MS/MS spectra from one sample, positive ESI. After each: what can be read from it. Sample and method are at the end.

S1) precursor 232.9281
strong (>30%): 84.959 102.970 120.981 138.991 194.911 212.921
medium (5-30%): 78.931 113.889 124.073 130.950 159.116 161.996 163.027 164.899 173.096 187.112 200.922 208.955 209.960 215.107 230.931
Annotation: Likely inorganic or metal-containing ion. Confidence 0.80. Retention time: 39 s.

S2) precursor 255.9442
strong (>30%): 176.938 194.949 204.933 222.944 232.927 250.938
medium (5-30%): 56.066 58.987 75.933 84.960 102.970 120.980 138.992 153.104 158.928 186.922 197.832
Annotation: Likely inorganic or metal-containing ion. Confidence 0.80. Retention time: 40 s.

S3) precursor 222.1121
strong (>30%): 176.107 [C11H14NO+ loss of CH2O2] 204.101 [C12H14NO2+ loss of H2O] 222.111 [precursor]
medium (5-30%): 178.086 [C10H12NO2+ loss of C2H4O]
weak (<5%): 148.111 159.079 161.082 161.095 186.089 189.077 194.116
Annotation: Likely formula C12H15NO3 ([M+H]+, ion C12H16NO3+). Confidence 0.87. Retention time: 519 s.

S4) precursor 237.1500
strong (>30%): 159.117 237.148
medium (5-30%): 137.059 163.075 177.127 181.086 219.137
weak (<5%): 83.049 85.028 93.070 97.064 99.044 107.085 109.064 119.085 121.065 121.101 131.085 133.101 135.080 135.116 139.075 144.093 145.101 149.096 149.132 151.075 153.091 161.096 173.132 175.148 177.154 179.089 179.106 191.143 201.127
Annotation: Small ions: 173.132 C13H17+, 159.117 C12H15+, 153.091 C9H13O2+, 135.080 C9H11O+, 133.101 C10H13+, 131.085 C10H11+, 121.065 C8H9O+, 109.064 C7H9O+, 99.044 C5H7O2+. Retention time: 558 s.

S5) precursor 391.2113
strong (>30%): 109.101 [C8H13+] 149.023 [C8H5O3+] 355.190 [C22H27O4+ loss of 2 H2O] 391.211 [precursor]
medium (5-30%): 95.049 [C6H7O+] 113.059 [C6H9O2+] 149.059 [C9H9O2+] 167.070 [C9H11O3+] 289.180 [C18H25O3+] 291.195 [C18H27O3+] 317.174 [C19H25O4+ loss of C3H6O2] 327.195 [C21H27O3+ loss of CH2O2 + H2O] 373.198
weak (<5%): 83.048 85.028 [C4H5O2+] 93.069 119.049 [C8H7O+] 121.064 [C8H9O+] 123.043 [C7H7O2+] 123.079 [C8H11O+] 127.110 137.095 [C9H13O+] 139.075 [C8H11O2+] 141.054 [C7H9O3+] 153.090 [C9H13O2+] 159.116 175.074 193.086 203.069 233.116 235.939 275.162 307.187 314.187 329.172 345.204 [C21H29O4+ loss of CH2O2]
Annotation: Likely formula C22H30O6 ([M+H]+, ion C22H31O6+). Confidence 0.87. Retention time: 627 s.

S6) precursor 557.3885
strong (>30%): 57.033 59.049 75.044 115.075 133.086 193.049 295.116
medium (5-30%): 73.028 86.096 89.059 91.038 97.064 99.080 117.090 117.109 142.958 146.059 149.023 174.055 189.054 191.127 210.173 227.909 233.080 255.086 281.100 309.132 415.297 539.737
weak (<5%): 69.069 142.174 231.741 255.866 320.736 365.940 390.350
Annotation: Small ions: 133.086 C6H13O3+, 115.075 C6H11O2+, 91.038 C3H7O3+, 89.059 C4H9O2+, 86.096 C5H12N+, 75.044 C3H7O2+, 73.028 C3H5O2+, 59.049 C3H7O+, 57.033 C3H5O+. Retention time: 726 s.

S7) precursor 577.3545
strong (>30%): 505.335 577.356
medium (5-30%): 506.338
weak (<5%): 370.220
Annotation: Likely formula C27H54O11 ([M+Na]+, ion C27H54NaO11+). This scan alone may not settle the call. Confidence 0.89. Retention time: 854 s.
Chance of each structure for C27H54O11 [M+Na]+: CC(O)COC(C)COC(C)COC(C)COC(C)COC(C)COC(C)COC(C)COCCC(=O)O (20%); CC(CO)OCC(C)OCC(C)OCC(C)OCC(C)OCC(C)OCC(C)OCC(C)OCCC(=O)O (in silico) (4%); something else (76%)

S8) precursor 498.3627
strong (>30%): 83.049 [C5H7O+] 101.059 [C5H9O2+] 159.101 [C8H15O3+]
medium (5-30%): 55.054 [C4H7+] 59.049 [C3H7O+] 71.048 [C4H7O+] 73.064 [C4H9O+] 115.075 [C6H11O2+] 117.053 117.091 [C6H13O2+] 141.091 [C8H13O2+] 217.141
weak (<5%): 66.070 69.070 [C5H9+] 88.933 101.861 101.943 104.009 104.028 107.099 112.137 115.111 133.865 160.919 187.074 194.167 196.931 258.885 288.330 450.138
Annotation: Tentative composition C24H52NO9+. Another ion of the same compound would help confirm this. Confidence 0.86. Retention time: 1039 s.

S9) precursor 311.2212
strong (>30%): 195.138 [C12H19O2+]
medium (5-30%): 95.085 [C7H11+] 109.101 [C8H13+] 135.080 [C9H11O+] 137.096 [C9H13O+] 137.132 [C10H17+] 139.075 [C8H11O2+] 149.132 [C11H17+] 151.148 [C11H19+] 167.143 [C11H19O+] 191.143 [C13H19O+] 193.159
weak (<5%): 81.069 83.085 107.085 123.117 [C9H15+] 125.095 133.101 135.116 153.091 175.147 177.126 199.095 209.116 [C12H17O3+] 255.097 261.256 265.117 293.188
Annotation: Likely formula C18H30O4 ([M+H]+, ion C18H31O4+). Confidence 0.89. Retention time: 1158 s.

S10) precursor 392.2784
strong (>30%): 73.064 [C4H9O+] 201.163 [C15H21+] 230.154 [C15H20NO+] 302.211 [C19H28NO2+ loss of C4H10O2]
medium (5-30%): 89.059 105.069 [C8H9+] 121.101 [C9H13+] 133.100 [C10H13+] 145.101 [C11H13+] 147.116 [C11H15+] 149.023 [C8H5O3+] 150.026 159.116 [C12H15+] 174.091 [C11H12NO+] 187.148 [C14H19+] 189.162 218.190 [C15H24N+] 244.170 [C16H22NO+] 262.180 [C16H24NO2+] 348.290 [C22H38NO2+ loss of CO2]
weak (<5%): 53.023 54.066 61.986 74.023 107.085 115.022 116.070 131.106 [C7H15O2+] 135.172 173.131 [C13H17+] 216.174 236.060 256.896 270.758 275.204 293.213
Annotation: Tentative composition C23H38NO4+. Confidence 0.76. Retention time: 1234 s.

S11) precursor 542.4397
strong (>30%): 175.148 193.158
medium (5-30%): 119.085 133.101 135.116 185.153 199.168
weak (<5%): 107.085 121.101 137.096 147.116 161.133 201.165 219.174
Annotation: Tentative formulas, best first: C31H60NO6+, score 0.77. Under C31H60NO6+: fragments: 199.168 C12H23O2+, 193.158 C13H21O+, 185.153 C11H21O2+, 175.148 C13H19+, 135.116 C10H15+, 133.101 C10H13+, 119.085 C9H11+. Retention time: 1266 s.

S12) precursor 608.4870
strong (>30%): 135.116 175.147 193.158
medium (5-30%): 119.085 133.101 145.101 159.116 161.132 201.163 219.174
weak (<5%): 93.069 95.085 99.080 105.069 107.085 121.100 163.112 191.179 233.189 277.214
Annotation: Tentative formulas, best first: C36H66NO6+, score 0.89. Top candidate: [M+NH4]+ of C36H62O6. Under C36H66NO6+: main product ions: 233.189 C16H25O+, 219.174 C15H23O+, 201.163 C15H21+, 193.158 C13H21O+, 175.147 C13H19+, 161.132 C12H17+, 159.116 C12H15+, 145.101 C11H13+, 135.116 C10H15+, 133.101 C10H13+, 121.100 C9H13+, 119.085 C9H11+, 107.085 C8H11+, 105.069 C8H9+. Retention time: 1268 s.

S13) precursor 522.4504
strong (>30%): 175.148 [C13H19+] 193.158 [C13H21O+]
medium (5-30%): 133.101 [C10H13+] 135.116 [C10H15+] 161.132 [C12H17+]
weak (<5%): 56.960 57.968 99.035 100.092 109.943 122.063 154.946 173.132 176.199 219.173 227.877 348.431 428.869 465.265 474.057
Annotation: Likely formula C32H56O4 ([M+NH4]+, ion C32H60NO4+). Confidence 0.70. Retention time: 1281 s.

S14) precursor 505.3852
strong (>30%): 269.208 [C14H30NaO3+] 505.388 [precursor]
Annotation: Tentative composition C29H54NaO5+. Retention time: 1285 s.

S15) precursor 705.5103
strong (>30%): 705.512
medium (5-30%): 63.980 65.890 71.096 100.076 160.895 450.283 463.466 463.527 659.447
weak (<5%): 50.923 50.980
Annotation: Ion formula C36H74NaO11+; adduct and structure open. Another ion of the same compound would help confirm this. Retention time: 1297 s.

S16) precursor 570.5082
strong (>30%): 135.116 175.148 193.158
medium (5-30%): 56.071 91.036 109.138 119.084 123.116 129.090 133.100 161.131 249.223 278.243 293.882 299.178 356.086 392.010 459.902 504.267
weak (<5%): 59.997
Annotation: Tentative formulas, best first: C34H68NO5+, score 0.74. Top candidate: [M+NH4]+ of C34H64O5. Under C34H68NO5+: main product ions: 193.158 C13H21O+, 175.148 C13H19+, 135.116 C10H15+, 133.100 C10H13+, 129.090 C7H13O2+, 123.116 C9H15+, 119.084 C9H11+. Retention time: 1355 s.

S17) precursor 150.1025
strong (>30%): 109.076 [C6H9N2+ loss of C2H3N] 150.102 [precursor]
medium (5-30%): 122.031
weak (<5%): 66.042 89.931 108.044 121.028 144.814
Annotation: Ion formula C8H12N3+; adduct and structure open. This scan alone may not settle the call. Confidence 0.97. Retention time: 1620 s.

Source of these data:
Source given for the study: environmental samples
Mass spectrometer: Q Exactive
Preparation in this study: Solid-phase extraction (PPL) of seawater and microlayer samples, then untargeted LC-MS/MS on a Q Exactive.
Sample: setting: seaspray mesocosm; material: filter; extract: solid-phase extraction (PPL)
Title: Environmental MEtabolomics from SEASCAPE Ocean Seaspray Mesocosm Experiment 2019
